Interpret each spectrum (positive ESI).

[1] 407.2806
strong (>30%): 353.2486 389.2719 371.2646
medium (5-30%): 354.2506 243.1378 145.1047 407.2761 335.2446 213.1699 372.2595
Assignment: Ion C24H39O5+, likely [M+H]+ of C24H38O5; structure open. It comes off at 4.3 min.

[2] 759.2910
strong (>30%): 759.2864 [C39H43N4O12+ precursor] 583.2500 297.1231 [C17H17N2O3+] 584.2621
medium (5-30%): 430.1564 [C28H20N3O2+] 161.0089 298.1188 [C16H16N3O3+] 625.2725 138.8217 364.1950 [C16H30NO8+]
Assignment: Ion C39H43N4O12+, likely [M+H]+ of C39H42N4O12; structure open. This scan alone may not settle the call. Estimated probability 0.73. It comes off at 4.3 min.

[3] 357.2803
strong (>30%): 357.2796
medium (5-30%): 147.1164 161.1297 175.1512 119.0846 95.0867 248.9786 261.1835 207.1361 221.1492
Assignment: Best ion formula, uncertain: C24H37O2+. It comes off at 4.4 min.

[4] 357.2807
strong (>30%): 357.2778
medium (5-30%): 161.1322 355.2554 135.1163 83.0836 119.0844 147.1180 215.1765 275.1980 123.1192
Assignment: Best ion formula, uncertain: C24H37O2+. It comes off at 4.4 min.

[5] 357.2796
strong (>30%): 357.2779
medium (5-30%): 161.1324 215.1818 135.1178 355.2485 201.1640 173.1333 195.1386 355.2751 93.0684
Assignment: The ion is C24H37O2+. It comes off at 4.4 min.

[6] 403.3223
strong (>30%): 385.3100 [C26H41O2+ loss of H2O] 403.3212 [C26H43O3+ precursor] 386.3187
medium (5-30%): 129.0951 227.1818 367.2961 253.2034 171.1184 145.0901 254.1956
Assignment: Best ion formula, uncertain: C26H43O3+. Estimated probability 0.56. It comes off at 4.4 min.

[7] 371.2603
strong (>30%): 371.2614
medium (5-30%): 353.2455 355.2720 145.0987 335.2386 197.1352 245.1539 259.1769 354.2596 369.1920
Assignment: Best ion formula, uncertain: C24H35O3+. It comes off at 4.5 min.

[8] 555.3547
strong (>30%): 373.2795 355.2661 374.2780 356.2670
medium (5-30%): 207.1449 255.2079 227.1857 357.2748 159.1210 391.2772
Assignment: Best ion formula, uncertain: C30H51O9+. This scan alone may not settle the call. It comes off at 4.5 min.

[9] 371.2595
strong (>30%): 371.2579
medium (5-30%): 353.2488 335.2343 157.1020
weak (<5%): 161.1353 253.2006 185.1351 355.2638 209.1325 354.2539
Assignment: The ion is C24H35O3+. It comes off at 4.5 min.

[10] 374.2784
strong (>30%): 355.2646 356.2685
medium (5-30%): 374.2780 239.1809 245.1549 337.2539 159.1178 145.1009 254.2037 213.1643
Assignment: Tentative formulas, best first: C22H36N3O2+ (93% of fragment height). The first would be C22H35N3O2 as [M+H]+. If C22H36N3O2+: fragment formulas: 245.1549 C16H21O2+, 239.1809 C18H23+, 213.1643 C16H21+, 159.1178 C12H15+, 145.1009 C11H13+. It comes off at 4.6 min.

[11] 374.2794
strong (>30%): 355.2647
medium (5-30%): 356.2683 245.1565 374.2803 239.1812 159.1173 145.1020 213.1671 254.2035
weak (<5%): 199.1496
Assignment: Tentative formulas, best first: C22H36N3O2+ (68% of fragment height). The first would be C22H35N3O2 as [M+H]+. If C22H36N3O2+: main product ions: 239.1812 C18H23+, 199.1496 C15H19+, 159.1173 C12H15+, 145.1020 C11H13+. It comes off at 4.6 min.

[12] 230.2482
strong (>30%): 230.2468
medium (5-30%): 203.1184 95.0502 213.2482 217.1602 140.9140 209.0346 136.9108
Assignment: Best ion formula, uncertain: C14H32NO+. It comes off at 4.7 min.

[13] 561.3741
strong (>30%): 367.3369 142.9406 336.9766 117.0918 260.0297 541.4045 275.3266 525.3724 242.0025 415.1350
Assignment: Best ion formula, uncertain: C33H53O7+. This scan alone may not settle the call. It comes off at 4.7 min.

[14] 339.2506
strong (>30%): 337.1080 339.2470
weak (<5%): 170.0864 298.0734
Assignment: Best ion formula, uncertain: C18H36NaO4+. This scan alone may not settle the call. Much of the strong signal is not assigned to this ion. It comes off at 4.7 min.

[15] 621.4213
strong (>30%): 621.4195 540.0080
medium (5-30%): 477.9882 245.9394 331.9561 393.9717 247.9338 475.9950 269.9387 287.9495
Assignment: The ion is C30H62NaO11+. This ion alone may not settle the call. It comes off at 4.9 min.

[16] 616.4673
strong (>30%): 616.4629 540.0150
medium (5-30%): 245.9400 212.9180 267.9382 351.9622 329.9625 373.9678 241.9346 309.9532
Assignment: Best ion formula, uncertain: C30H66NO11+. This scan alone may not settle the call. Much of the strong signal is not assigned to this ion. It comes off at 4.9 min.

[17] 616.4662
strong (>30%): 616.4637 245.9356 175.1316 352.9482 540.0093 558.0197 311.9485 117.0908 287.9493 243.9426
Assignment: Best ion formula, uncertain: C30H66NO11+. This scan alone may not settle the call. Much of the strong signal is not assigned to this ion. It comes off at 4.9 min.

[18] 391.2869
strong (>30%): 355.2646 [C24H35O2+ loss of 2 H2O] 373.2769 [C24H37O3+ loss of H2O] 356.2675
medium (5-30%): 337.2516 [C24H33O+ loss of 3 H2O] 338.2563 374.2706 213.1683 173.1329 [C13H17+] 391.2835 [C24H39O4+ precursor] 241.1604
Assignment: The ion is C24H39O4+. Likely class: Steroids and steroid derivatives. This scan alone may not settle the call. Estimated probability 0.96. It comes off at 4.9 min.

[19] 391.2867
strong (>30%): 355.2646 [C24H35O2+ loss of 2 H2O] 373.2760 [C24H37O3+ loss of H2O] 337.2540 [C24H33O+ loss of 3 H2O]
medium (5-30%): 374.2812 356.2681 338.2605 147.1197 159.1180 [C12H15+] 319.2489 391.2862 [C24H39O4+ precursor]
Assignment: [M+H-H2O]+ of C24H40O5; probably cholic acid, CC(CCC(=O)O)C1CCC2C3C(O)CC4CC(O)CCC4(C)C3CC(O)C12C or a near isomer. Likely class: Steroids and steroid derivatives. Estimated probability 0.74. It comes off at 4.9 min.
Chance of each structure: 35% cholic acid, CC(CCC(=O)O)C1CCC2C3C(O)CC4CC(O)CCC4(C)C3CC(O)C12C as [M+H-H2O]+; 4% CC(CCC(=O)O)C1CCC2C3CCC4CC(O)CCC4(C)C34OC4CC12C as [M+H]+; 4% 3beta-Hydroxy-11-oxo-5beta-cholan-24-oic Acid, CC(CCC(=O)O)C1CCC2C3CCC4CC(O)CCC4(C)C3C(=O)CC12C as [M+H]+; 4% CC(CCC(=O)O)C1CCC2C3C(O)CC4CC(O)CCC4(C)C3C(O)CC12C as [M+H-H2O]+; 4% 3alpha,12alpha,15alpha-Trihydroxy-5beta-cholan-24-oic Acid, CC(CCC(=O)O)C1CC(O)C2C3CCC4CC(O)CCC4(C)C3CC(O)C12C as [M+H-H2O]+; 49% none of these

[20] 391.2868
strong (>30%): 355.2651 [C24H35O2+ loss of 2 H2O] 373.2764 [C24H37O3+ loss of H2O] 337.2572
medium (5-30%): 356.2690 374.2820 159.1181 [C12H15+] 391.2883 [C24H39O4+ precursor] 213.1634 [C16H21+ loss of C8H18O4] 241.1986 319.2417 [C24H31+ loss of H8O4]
Assignment: [M+H-H2O]+ of C24H40O5; probably cholic acid, CC(CCC(=O)O)C1CCC2C3C(O)CC4CC(O)CCC4(C)C3CC(O)C12C or a near isomer. Likely class: Steroids and steroid derivatives. Estimated probability 0.75. It comes off at 4.9 min.
Chance of each structure: 35% cholic acid, CC(CCC(=O)O)C1CCC2C3C(O)CC4CC(O)CCC4(C)C3CC(O)C12C as [M+H-H2O]+; 4% CC(CCC(=O)O)C1CCC2C3CCC4CC(O)CCC4(C)C34OC4CC12C as [M+H]+; 4% 3beta-Hydroxy-11-oxo-5beta-cholan-24-oic Acid, CC(CCC(=O)O)C1CCC2C3CCC4CC(O)CCC4(C)C3C(=O)CC12C as [M+H]+; 4% CC(CCC(=O)O)C1CCC2C3C(O)CC4CC(O)CCC4(C)C3C(O)CC12C as [M+H-H2O]+; 4% 3alpha,12alpha,15alpha-Trihydroxy-5beta-cholan-24-oic Acid, CC(CCC(=O)O)C1CC(O)C2C3CCC4CC(O)CCC4(C)C3CC(O)C12C as [M+H-H2O]+; 49% none of these

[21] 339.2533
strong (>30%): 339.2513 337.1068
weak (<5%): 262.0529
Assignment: Best ion formula, uncertain: C18H36NaO4+. This scan alone may not settle the call. It comes off at 4.9 min.

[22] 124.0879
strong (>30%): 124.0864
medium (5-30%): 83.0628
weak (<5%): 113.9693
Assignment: Best ion formula, uncertain: C6H10N3+. This scan alone may not settle the call. It comes off at 5.0 min.

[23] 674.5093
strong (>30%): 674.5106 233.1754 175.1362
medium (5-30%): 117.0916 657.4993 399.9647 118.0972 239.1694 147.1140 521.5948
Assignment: Best ion formula, uncertain: C33H72NO12+. This scan alone may not settle the call. It comes off at 5.1 min.

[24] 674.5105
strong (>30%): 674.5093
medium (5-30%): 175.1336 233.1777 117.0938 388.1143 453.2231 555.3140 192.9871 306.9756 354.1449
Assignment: Best ion formula, uncertain: C33H72NO12+. This scan alone may not settle the call. It comes off at 5.2 min.

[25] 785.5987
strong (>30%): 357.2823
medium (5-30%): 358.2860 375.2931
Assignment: The ion is C48H81O8+. This scan alone may not settle the call. It comes off at 5.2 min.

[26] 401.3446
strong (>30%): 383.3339 [C27H43O+ loss of H2O]
medium (5-30%): 365.3217 [C27H41+ loss of 2 H2O] 384.3381 401.3431 [C27H45O2+ precursor] 127.1122 [C8H15O+] 147.1178 [C11H15+] 173.1324 [C13H17+] 215.1781 [C16H23+ loss of C11H22O2] 201.1679 95.0858 [C7H11+]
Assignment: The ion is C27H45O2+. This scan alone may not settle the call. Estimated probability 0.94. It comes off at 5.3 min.
Chance of each structure: 8% 20,22-dihydroxycholesterol, CC(C)CCC(O)C(C)(O)C1CCC2C3CC=C4CC(O)CCC4(C)C3CCC21C as [M+H-H2O]+; 7% alfacalcidol, C=C1C(=CC=C2CCCC3(C)C2CCC3C(C)CCCC(C)C)CC(O)CC1O as [M+H]+; 6% 7alpha,25-dihydroxycholesterol, CC(CCCC(C)(C)O)C1CCC2C3C(O)C=C4CC(O)CCC4(C)C3CCC12C as [M+H-H2O]+; 3% 24-oxocholesterol (LMST01010133), CC(C)C(=O)CCC(C)C1CCC2C3CC=C4CC(O)CCC4(C)C3CCC12C as [M+H]+; 76% none of these

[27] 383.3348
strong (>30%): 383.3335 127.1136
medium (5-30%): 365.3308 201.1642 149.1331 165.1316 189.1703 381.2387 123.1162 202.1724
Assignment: By mass alone: 149.1331 C11H17+. It comes off at 5.3 min.

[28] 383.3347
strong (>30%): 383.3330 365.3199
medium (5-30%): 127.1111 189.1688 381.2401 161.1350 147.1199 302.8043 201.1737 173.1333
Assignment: By mass alone: 173.1333 C13H17+. It comes off at 5.3 min.

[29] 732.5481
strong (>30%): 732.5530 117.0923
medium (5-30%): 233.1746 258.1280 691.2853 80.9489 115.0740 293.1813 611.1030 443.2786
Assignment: Best ion formula, uncertain: C36H78NO13+. This scan alone may not settle the call. It comes off at 5.5 min.

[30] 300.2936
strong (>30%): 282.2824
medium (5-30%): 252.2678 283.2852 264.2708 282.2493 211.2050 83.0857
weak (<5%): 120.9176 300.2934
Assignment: Neutral losses: H2O to 282.2824, 2 H2O to 264.2708. By mass alone: 83.0857 C6H11+. It comes off at 5.5 min.

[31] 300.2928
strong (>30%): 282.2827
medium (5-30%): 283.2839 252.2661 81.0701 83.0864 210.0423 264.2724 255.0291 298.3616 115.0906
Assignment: Neutral losses: H2O to 282.2827. By mass alone: 83.0864 C6H11+, 81.0701 C6H9+. It comes off at 5.5 min.

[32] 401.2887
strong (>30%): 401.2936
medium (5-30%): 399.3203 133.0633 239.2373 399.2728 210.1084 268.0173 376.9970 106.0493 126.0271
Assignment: Neutral losses: C6H10O5 to 239.2373. By mass alone: 106.0493 C3H8NO3+. It comes off at 5.6 min.

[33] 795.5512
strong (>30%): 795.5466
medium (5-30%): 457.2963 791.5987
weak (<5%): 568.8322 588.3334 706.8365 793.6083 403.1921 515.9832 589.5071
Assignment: Best ion formula, uncertain: C39H80NaO14+. This ion alone may not settle the call. It comes off at 5.7 min.

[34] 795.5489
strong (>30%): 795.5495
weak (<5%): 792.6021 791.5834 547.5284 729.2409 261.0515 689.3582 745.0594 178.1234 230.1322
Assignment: Best ion formula, uncertain: C39H80NaO14+. This ion alone may not settle the call. It comes off at 5.7 min.

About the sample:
Source: Homo sapiens
Instrument: impact
Study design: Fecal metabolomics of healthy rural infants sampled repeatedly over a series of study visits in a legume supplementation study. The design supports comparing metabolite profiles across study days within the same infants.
Clinical group: healthy
Extract: ethanol-water (9:1)
Material: feces
Method: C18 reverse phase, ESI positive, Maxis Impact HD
Time: day 18
Project: Malawi Legume Study
Keywords: Stool, metabolomics
